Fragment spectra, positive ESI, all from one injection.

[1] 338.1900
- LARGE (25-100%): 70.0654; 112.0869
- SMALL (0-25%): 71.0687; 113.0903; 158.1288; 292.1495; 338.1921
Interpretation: Small ions: 70.0654 C4H8N+. Often a marker: 70.0654 (proline immonium); isomers are possible. Ranked ion formulas (unconfirmed): C17H28N3O2S+ (76% of fragment height). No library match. Retention 23 s.

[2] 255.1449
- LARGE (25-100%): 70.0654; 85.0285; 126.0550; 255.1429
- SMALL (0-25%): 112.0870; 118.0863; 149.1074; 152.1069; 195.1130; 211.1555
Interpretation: C11H19N4O3+; most likely C11H18N4O3 as [M+H]+. No structure assigned. Retention 23 s.
Possible structures for C11H18N4O3 [M+H]+ (probability): Imuracetam, O=C(NCN1CCCC1=O)NCN1CCCC1=O (0.15); other (0.85)
Assigned peaks: 255.1429 = precursor; 211.1555 = C10H19N4O+; 195.1130 = C10H15N2O2+; 152.1069 = C9H14NO+; 149.1074 = C9H13N2+; 126.0550 = C6H8NO2+; 118.0863 = C5H12NO2+; 112.0870 = C5H10N3+; 85.0285 = C4H5O2+; 70.0654 = C4H8N+

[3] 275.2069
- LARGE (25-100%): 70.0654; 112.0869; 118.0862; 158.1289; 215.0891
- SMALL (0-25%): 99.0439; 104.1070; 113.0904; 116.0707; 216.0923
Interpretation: Small ions: 118.0862 C5H12NO2+, 116.0707 C5H10NO2+, 104.1070 C5H14NO+, 70.0654 C4H8N+. Often a marker: 70.0654 (proline immonium); isomers are possible. Ranked ion formulas (unconfirmed): C12H27N4O3+ (80% of fragment height). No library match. Retention 31 s.

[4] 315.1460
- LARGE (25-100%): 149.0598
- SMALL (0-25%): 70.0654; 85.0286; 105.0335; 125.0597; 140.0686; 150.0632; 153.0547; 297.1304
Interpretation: Ranked ion formulas (unconfirmed): C16H19N4O3+ (86% of fragment height). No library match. Retention 44 s.

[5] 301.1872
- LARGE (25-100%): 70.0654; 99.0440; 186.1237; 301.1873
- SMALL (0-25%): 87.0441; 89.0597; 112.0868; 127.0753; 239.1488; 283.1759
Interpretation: C13H25N4O4+; most likely C13H24N4O4 as [M+H]+. No structure assigned. Likely class: Carboxylic acids and derivatives. Retention 54 s.
Assigned peaks: 301.1873 = precursor; 283.1759 = C13H23N4O3+; 239.1488 = C11H19N4O2+; 186.1237 = C8H16N3O2+; 127.0753 = C7H11O2+; 112.0868 = C5H10N3+; 99.0440 = C5H7O2+; 89.0597 = C4H9O2+; 87.0441 = C4H7O2+; 70.0654 = C4H8N+

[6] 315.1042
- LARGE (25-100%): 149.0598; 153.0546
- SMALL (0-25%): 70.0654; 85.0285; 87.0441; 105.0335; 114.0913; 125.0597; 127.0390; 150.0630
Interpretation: Tentative composition C12H28OPS3+. This spectrum alone may not be enough to confirm it. Some main peaks are unassigned, so the spectrum may be mixed. Retention 59 s.

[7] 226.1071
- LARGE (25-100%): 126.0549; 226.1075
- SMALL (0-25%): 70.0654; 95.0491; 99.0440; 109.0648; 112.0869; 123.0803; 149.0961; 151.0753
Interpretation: C11H16NO4+; most likely C11H15NO4 as [M+H]+. No structure assigned. Retention 74 s.
Assigned peaks: 226.1075 = precursor; 151.0753 = C9H11O2+; 149.0961 = C10H13O+; 126.0549 = C6H8NO2+; 109.0648 = C7H9O+; 99.0440 = C5H7O2+; 95.0491 = C6H7O+; 70.0654 = C4H8N+

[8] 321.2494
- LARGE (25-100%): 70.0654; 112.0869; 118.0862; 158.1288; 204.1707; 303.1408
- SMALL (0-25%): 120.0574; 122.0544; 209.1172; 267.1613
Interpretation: Small ions: 118.0862 C5H12NO2+, 70.0654 C4H8N+. Often a marker: 70.0654 (proline immonium); isomers are possible. Ranked ion formulas (unconfirmed): C14H33N4O4+ (61% of fragment height). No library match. Retention 92 s.

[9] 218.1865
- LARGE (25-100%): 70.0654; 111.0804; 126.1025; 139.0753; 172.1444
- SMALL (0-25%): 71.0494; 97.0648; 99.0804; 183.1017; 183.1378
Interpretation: Precursor loses C2H6O to 172.1444. Small ions: 71.0494 C4H7O+, 70.0654 C4H8N+. Often a marker: 70.0654 (proline immonium); isomers are possible. Formula: undetermined. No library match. Retention 102 s.

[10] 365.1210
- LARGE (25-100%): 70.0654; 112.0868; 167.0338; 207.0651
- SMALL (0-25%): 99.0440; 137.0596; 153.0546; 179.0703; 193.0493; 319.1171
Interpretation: Precursor loses CH2O2 to 319.1171. Small ions: 70.0654 C4H8N+. Often a marker: 70.0654 (proline immonium); isomers are possible. Formula: undetermined. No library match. Retention 111 s.

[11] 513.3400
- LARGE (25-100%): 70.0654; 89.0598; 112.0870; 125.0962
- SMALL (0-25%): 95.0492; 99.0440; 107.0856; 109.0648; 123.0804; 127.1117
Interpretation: Small ions: 107.0856 C8H11+, 89.0598 C4H9O2+, 70.0654 C4H8N+. Often a marker: 89.0598 (polyethylene glycol unit), 70.0654 (proline immonium); isomers are possible. Formula: undetermined. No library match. Retention 158 s.

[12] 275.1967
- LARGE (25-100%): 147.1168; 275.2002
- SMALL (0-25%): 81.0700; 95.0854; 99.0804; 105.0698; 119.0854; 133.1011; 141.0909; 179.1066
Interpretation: Small ions: 95.0854 C7H11+, 81.0700 C6H9+. Ranked ion formulas (unconfirmed): C13H27N2O4+ (96% of fragment height). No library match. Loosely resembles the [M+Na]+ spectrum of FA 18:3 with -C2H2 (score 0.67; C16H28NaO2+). Retention 191 s.

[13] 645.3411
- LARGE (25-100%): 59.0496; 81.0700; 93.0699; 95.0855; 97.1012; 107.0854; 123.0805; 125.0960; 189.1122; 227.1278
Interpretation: Small ions: 107.0854 C8H11+, 97.1012 C7H13+, 95.0855 C7H11+, 93.0699 C7H9+, 81.0700 C6H9+, 59.0496 C3H7O+. Ranked ion formulas (unconfirmed): C39H49O8+ (100% of fragment height). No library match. Retention 205 s.

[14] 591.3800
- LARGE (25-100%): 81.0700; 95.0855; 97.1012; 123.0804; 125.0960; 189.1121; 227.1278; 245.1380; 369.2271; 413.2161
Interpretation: Small ions: 97.1012 C7H13+, 95.0855 C7H11+, 81.0700 C6H9+. Formula: undetermined. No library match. Retention 207 s.

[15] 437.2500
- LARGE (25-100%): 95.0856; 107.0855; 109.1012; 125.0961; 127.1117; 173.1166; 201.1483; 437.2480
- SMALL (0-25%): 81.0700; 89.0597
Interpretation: Tentative composition C22H38NaO7+. Another ion of the same compound would help confirm this. Retention 214 s.
Assigned peaks: 437.2480 = precursor; 201.1483 = C11H21O3+; 173.1166 = C9H17O3+; 127.1117 = C8H15O+; 109.1012 = C8H13+; 107.0855 = C8H11+; 95.0856 = C7H11+; 89.0597 = C4H9O2+; 81.0700 = C6H9+

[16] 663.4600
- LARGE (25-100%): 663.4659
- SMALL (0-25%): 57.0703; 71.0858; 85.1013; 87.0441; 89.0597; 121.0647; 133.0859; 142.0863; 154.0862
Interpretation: Tentative composition C33H68NaO11+. Another ion of the same compound would help confirm this. Retention 270 s.
Assigned peaks: 663.4659 = precursor; 133.0859 = C6H13O3+; 121.0647 = C8H9O+; 89.0597 = C4H9O2+; 87.0441 = C4H7O2+; 85.1013 = C6H13+; 71.0858 = C5H11+; 57.0703 = C4H9+

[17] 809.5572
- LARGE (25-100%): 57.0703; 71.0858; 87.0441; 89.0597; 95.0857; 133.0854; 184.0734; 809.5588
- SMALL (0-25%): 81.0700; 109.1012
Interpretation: Small ions: 109.1012 C8H13+, 95.0857 C7H11+, 89.0597 C4H9O2+, 87.0441 C4H7O2+, 81.0700 C6H9+, 71.0858 C5H11+, 57.0703 C4H9+. Often a marker: 89.0597 (polyethylene glycol unit); isomers are possible. Formula: undetermined. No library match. Retention 289 s.

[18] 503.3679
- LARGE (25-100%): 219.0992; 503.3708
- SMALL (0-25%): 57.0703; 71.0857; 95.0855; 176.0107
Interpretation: Small ions: 95.0855 C7H11+, 71.0857 C5H11+, 57.0703 C4H9+. Formula: undetermined. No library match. Retention 343 s.

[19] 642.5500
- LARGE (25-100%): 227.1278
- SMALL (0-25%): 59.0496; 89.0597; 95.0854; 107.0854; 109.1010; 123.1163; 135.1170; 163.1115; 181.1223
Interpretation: Small ions: 135.1170 C10H15+, 109.1010 C8H13+, 95.0854 C7H11+. Formula: undetermined. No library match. Retention 365 s.

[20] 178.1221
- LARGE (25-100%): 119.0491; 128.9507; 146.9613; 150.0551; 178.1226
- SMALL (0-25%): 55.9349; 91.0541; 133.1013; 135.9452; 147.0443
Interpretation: C11H16NO+; most likely C11H15NO as [M+H]+. No structure assigned. Some main peaks are unassigned, so the spectrum may be mixed. Retention 536 s.

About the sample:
Source: Homo sapiens
Acquired on: Q Exactive
Sample: method: C18 reverse phase, positive ESI, Q Exactive; time: day 6; material: oral cavity swab; extract: ethanol-water (9:1)
MassIVE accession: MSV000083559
